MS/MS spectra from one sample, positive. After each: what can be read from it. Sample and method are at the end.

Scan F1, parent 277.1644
97.0628 11
114.0912 27 C6H12NO+
115.0764 16 C6H11O2+
147.0305 100
148.0350 13
217.1216 16
218.1014 20
219.1000 16
260.1241 43
261.1268 9
[M+H]+ of C14H20N4O2; best candidate, uncertain: Coumaroyl agmatine, NC(N)=NCCCCNC(=O)C=Cc1ccc(O)cc1. A better scan would help confirm this. Estimated probability 0.52. tR 57 s.
Chance of each structure for C14H20N4O2 [M+H]+: 52% Coumaroyl agmatine, NC(N)=NCCCCNC(=O)C=Cc1ccc(O)cc1 | 48% something else

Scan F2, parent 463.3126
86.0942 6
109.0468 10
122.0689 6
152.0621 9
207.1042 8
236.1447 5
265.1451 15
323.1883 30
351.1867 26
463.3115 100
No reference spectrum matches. No formula scored well. tR 95 s.

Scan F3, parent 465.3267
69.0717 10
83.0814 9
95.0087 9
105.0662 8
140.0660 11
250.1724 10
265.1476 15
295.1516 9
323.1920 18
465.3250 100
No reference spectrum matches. No formula scored well. tR 101 s.

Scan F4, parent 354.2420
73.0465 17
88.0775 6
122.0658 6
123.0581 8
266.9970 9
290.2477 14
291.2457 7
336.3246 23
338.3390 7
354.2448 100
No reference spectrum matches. No formula scored well. tR 164 s.

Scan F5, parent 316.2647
75.0279 44
92.0523 100 C3H10NS+
120.0449 18
121.1037 22
316.2632 61 precursor
Tentative composition C18H38NOS+. Estimated probability 0.68. tR 173 s.
Chance of each structure for C18H37NOS [M+H]+: 20% 2-hexyl-N-(2-methylsulfanylethyl)nonanamide, CCCCCCCC(CCCCCC)C(=O)NCCSC | 5% 3-methylsulfanyl-N-tetradecylpropanamide, CCCCCCCCCCCCCCNC(=O)CCSC | 75% something else

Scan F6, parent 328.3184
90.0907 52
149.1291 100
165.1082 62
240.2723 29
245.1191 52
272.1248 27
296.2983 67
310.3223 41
Tentative composition C20H42NO2+. A better scan would help confirm this. Much of the strong signal is not assigned to this ion. tR 182 s.

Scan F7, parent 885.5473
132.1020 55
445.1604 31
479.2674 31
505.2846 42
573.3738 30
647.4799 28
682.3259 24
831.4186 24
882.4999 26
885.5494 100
Tentative composition C45H83NaO13P+. tR 184 s.

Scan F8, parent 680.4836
110.0166 10
249.1349 10
321.2336 9
351.2212 12
385.2461 12
437.3955 11 C28H53O3+
470.3903 11
484.3978 26 C28H54NO5+
631.3312 15
680.4920 100 precursor
Tentative composition C42H66NO6+. This ion alone may not settle the call. Estimated probability 0.59. tR 200 s.

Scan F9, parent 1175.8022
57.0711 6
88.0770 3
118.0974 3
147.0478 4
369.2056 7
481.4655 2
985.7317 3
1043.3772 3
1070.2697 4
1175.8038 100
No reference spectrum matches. No formula scored well. Low-mass fragments fit 118.0974 C4H12N3O+, 88.0770 C4H10NO+, 57.0711 C4H9+. tR 209 s.

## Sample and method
Organism: Antarctic bacteria
Mass spectrometer: Agilent QTOF
Preparation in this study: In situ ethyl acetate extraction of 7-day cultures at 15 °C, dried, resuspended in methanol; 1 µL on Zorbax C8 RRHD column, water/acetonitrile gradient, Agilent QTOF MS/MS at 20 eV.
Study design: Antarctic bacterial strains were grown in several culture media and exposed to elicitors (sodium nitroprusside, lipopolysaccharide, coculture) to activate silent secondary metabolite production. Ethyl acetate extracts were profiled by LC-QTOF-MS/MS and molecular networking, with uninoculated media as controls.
Treatment: sodium nitroprusside (SNP)
Medium: ISP2
Project: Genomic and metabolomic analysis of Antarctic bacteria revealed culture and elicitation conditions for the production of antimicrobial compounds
Keywords: Metabolome, Antarctic, Bacteria
